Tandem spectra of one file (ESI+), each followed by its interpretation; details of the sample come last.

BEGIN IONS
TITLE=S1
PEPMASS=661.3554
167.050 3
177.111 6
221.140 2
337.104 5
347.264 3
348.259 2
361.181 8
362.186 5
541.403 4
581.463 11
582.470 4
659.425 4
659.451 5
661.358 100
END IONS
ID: No formula scored well. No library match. tR 458 s.

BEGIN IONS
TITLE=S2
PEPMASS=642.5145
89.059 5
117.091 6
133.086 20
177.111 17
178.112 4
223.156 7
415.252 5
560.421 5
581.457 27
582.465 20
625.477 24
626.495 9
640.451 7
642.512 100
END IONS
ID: Ion formula probably C33H72NO10+. tR 459 s.

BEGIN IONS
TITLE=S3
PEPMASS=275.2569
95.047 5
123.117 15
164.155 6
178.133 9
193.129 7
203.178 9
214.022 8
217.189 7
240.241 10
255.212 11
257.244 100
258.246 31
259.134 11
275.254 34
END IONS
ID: Ion formula probably C16H35O3+. This scan alone may not settle the call. Estimated probability 0.71. tR 459 s.
Peak assignments: 123.117 = C9H15+; 257.244 = C16H33O2+; 275.254 = precursor

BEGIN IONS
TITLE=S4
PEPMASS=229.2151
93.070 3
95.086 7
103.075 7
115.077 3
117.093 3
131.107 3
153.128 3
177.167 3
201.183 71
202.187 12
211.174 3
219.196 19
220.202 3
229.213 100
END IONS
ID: Tentatively Ethyl dodecanoate, CCCCCCCCCCCC(=O)OCC or a related isomer (C14H28O2, [M+H]+). Likely class: Fatty Acyls. This scan alone may not settle the call. Estimated probability 0.51. tR 463 s.
Peak assignments: 93.070 = C7H9+; 95.086 = C7H11+; 103.075 = C5H11O2+; 131.107 = C7H15O2+; 201.183 = C12H25O2+; 229.213 = precursor
Structure candidates for C14H28O2 [M+H]+, most likely first: Ethyl dodecanoate, CCCCCCCCCCCC(=O)OCC 51%; something else 49%

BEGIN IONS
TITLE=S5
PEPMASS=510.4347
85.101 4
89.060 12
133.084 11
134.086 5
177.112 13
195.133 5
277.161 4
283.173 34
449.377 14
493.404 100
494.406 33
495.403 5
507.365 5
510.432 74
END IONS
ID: The ion is C27H60NO7+. tR 464 s.

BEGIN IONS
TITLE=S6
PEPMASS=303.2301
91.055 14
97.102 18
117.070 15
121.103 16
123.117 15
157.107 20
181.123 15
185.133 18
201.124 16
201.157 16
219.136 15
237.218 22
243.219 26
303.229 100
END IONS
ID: The ion is C20H31O2+. This scan alone may not settle the call. tR 464 s.

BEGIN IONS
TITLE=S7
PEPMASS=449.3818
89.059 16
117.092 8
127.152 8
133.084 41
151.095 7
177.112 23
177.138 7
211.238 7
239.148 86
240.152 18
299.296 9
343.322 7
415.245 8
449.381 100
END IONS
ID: Tentatively CCCCCCCCCCCCCCCOCCOCCOCCOCCOCCO or a related isomer (C25H52O6, [M+H]+). Likely class: Organooxygen compounds. Estimated probability 0.53. tR 465 s.
Peak assignments: 239.148 = C10H23O6+; 299.296 = C19H39O2+; 343.322 = C21H43O3+; 449.381 = precursor
Structure candidates for C25H52O6 [M+H]+, most likely first: CCCCCCCCCCCCCCCOCCOCCOCCOCCOCCO 53%; something else 47%

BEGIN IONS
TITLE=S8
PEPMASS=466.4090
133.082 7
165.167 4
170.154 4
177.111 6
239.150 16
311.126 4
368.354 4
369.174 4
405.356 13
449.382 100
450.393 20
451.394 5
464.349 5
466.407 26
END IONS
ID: Ion formula probably C25H56NO6+. Another ion of the same compound would help confirm this. Estimated probability 0.85. tR 465 s.
Peak assignments: 405.356 = C23H49O5+; 449.382 = C25H53O6+; 466.407 = precursor

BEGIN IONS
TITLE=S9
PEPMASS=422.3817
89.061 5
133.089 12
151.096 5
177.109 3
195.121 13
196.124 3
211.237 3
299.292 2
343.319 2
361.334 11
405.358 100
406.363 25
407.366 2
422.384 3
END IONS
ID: Tentatively 2-[2-[2-(2-pentadecoxyethoxy)ethoxy]ethoxy]ethanol, CCCCCCCCCCCCCCCOCCOCCOCCOCCO or a related isomer (C23H48O5, [M+NH4]+). Likely class: Organooxygen compounds. Estimated probability 0.64. tR 465 s.
Peak assignments: 151.096 = C6H15O4+; 195.121 = C8H19O5+; 405.358 = C23H49O5+; 422.384 = precursor
Structure candidates for C23H48O5 [M+NH4]+, most likely first: 2-[2-[2-(2-pentadecoxyethoxy)ethoxy]ethoxy]ethanol, CCCCCCCCCCCCCCCOCCOCCOCCOCCO 64%; something else 36%

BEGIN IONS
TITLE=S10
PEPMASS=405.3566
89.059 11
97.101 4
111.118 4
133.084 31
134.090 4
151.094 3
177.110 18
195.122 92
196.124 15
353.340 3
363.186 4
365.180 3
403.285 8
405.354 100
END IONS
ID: Tentatively 2-[2-[2-(2-pentadecoxyethoxy)ethoxy]ethoxy]ethanol, CCCCCCCCCCCCCCCOCCOCCOCCOCCO or a related isomer (C23H48O5, [M+H]+). Likely class: Organooxygen compounds. This scan alone may not settle the call. Estimated probability 0.58. tR 466 s.
Peak assignments: 97.101 = C7H13+; 195.122 = C8H19O5+; 405.354 = precursor
Structure candidates for C23H48O5 [M+H]+, most likely first: 2-[2-[2-(2-pentadecoxyethoxy)ethoxy]ethoxy]ethanol, CCCCCCCCCCCCCCCOCCOCCOCCOCCO 58%; something else 42%

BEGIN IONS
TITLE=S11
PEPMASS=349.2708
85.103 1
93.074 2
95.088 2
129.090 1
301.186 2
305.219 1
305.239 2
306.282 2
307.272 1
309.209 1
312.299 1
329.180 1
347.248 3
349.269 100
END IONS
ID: No formula scored well. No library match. tR 466 s.

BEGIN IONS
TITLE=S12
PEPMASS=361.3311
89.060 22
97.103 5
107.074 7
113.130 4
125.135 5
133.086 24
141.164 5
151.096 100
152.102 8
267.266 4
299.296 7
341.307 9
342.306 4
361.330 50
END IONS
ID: Tentatively 2-[2-(2-pentadecoxyethoxy)ethoxy]ethanol, CCCCCCCCCCCCCCCOCCOCCOCCO or a related isomer (C21H44O4, [M+H]+). Likely class: Organooxygen compounds. Estimated probability 0.65. tR 466 s.
Peak assignments: 141.164 = C10H21+; 151.096 = C6H15O4+; 267.266 = C18H35O+; 299.296 = C19H39O2+; 361.330 = precursor
Structure candidates for C21H44O4 [M+H]+, most likely first: 2-[2-(2-pentadecoxyethoxy)ethoxy]ethanol, CCCCCCCCCCCCCCCOCCOCCOCCO 65%; something else 35%

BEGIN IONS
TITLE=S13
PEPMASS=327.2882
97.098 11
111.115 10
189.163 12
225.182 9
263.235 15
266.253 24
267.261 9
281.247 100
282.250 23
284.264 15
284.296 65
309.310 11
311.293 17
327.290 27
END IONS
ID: Ion formula probably C20H39O3+. Some main peaks are unassigned, so the spectrum may be mixed. tR 466 s.

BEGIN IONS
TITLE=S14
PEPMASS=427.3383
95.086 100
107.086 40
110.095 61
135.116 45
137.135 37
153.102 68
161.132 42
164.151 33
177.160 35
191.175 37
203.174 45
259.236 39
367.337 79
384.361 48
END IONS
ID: The ion is C23H48NaO5+. Another ion of the same compound would help confirm this. tR 468 s.

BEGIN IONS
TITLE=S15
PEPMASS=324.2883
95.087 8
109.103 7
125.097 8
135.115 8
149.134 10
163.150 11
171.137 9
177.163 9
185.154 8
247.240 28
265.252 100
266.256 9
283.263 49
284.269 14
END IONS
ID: Ion formula probably C20H38NO2+. Estimated probability 0.64. tR 469 s.
Peak assignments: 171.137 = C10H19O2+; 177.163 = C13H21+; 185.154 = C11H21O2+; 247.240 = C18H31+; 265.252 = C18H33O+; 283.263 = C18H35O2+

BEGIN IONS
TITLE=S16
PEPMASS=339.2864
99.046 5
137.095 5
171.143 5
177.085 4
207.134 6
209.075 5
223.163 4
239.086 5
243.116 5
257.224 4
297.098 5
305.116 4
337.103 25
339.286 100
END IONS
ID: Ion formula probably C21H39O3+. This scan alone may not settle the call. tR 469 s.

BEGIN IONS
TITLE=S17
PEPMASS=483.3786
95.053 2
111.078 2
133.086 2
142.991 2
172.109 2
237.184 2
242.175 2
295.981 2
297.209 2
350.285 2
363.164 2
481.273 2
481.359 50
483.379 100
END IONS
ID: Ion formula probably C30H52NaO3+. This scan alone may not settle the call. tR 470 s.

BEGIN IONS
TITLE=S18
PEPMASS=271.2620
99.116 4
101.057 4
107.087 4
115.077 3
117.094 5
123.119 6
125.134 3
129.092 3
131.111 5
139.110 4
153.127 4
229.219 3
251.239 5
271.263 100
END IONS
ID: Ion formula probably C17H35O2+. tR 470 s.

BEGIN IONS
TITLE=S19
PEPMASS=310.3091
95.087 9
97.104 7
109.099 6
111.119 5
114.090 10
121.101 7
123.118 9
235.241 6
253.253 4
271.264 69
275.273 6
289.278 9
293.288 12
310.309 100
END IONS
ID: Ion formula probably C20H40NO+. This scan alone may not settle the call. tR 473 s.

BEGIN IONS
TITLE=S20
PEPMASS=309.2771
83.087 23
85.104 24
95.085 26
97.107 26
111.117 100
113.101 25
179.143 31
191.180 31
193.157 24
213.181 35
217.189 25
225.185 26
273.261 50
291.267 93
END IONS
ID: The ion is C20H37O2+. tR 476 s.

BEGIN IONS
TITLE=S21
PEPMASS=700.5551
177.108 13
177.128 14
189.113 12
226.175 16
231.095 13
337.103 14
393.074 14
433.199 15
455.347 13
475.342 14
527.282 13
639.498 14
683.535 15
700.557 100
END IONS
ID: Ion formula probably C36H78NO11+. This scan alone may not settle the call. tR 476 s.

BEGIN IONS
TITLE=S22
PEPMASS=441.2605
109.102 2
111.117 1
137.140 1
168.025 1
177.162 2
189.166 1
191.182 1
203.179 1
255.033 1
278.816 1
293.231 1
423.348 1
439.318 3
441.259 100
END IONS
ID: Ion formula probably C27H37O5+. This scan alone may not settle the call. tR 477 s.

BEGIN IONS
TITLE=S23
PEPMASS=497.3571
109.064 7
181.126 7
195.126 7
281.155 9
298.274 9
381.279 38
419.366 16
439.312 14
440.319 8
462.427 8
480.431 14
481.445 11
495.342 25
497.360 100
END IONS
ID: Ion formula probably C30H50NaO4+. This scan alone may not settle the call. tR 478 s.

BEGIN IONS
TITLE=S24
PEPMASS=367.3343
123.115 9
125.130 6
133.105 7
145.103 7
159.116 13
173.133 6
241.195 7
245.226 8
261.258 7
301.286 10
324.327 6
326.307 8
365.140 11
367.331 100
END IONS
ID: The ion is C27H43+. This scan alone may not settle the call. tR 479 s.

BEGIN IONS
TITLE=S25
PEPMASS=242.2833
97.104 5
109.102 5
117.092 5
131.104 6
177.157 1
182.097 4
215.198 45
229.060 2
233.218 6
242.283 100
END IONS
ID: The ion is C16H36N+. This scan alone may not settle the call. tR 480 s.

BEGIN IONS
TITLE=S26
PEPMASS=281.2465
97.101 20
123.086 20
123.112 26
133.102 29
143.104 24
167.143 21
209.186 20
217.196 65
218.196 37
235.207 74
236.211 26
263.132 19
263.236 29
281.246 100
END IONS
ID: The ion is C18H33O2+. tR 481 s.

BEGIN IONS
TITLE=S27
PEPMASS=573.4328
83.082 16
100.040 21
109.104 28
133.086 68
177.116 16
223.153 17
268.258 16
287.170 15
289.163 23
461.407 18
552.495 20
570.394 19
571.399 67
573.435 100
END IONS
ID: Ion formula probably C30H62NaO8+. Another ion of the same compound would help confirm this. tR 482 s.

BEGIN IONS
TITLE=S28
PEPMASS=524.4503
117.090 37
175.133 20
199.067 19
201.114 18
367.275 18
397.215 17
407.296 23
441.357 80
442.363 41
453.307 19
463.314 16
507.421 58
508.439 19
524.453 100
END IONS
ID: The ion is C28H62NO7+. This scan alone may not settle the call. tR 482 s.

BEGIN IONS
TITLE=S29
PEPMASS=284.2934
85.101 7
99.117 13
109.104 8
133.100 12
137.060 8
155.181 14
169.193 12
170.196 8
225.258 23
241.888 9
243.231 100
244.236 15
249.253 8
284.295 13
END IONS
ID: Ion formula probably C18H38NO+. Some main peaks are unassigned, so the spectrum may be mixed. tR 483 s.

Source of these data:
Organism or sample type: Homo sapiens
Mass spectrometer: maXis
Preparation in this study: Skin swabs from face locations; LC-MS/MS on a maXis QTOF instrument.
Material: facial skin swab
Treatment: Colgate facial cleanser
Time: day 14, 88 hours after use
Dataset: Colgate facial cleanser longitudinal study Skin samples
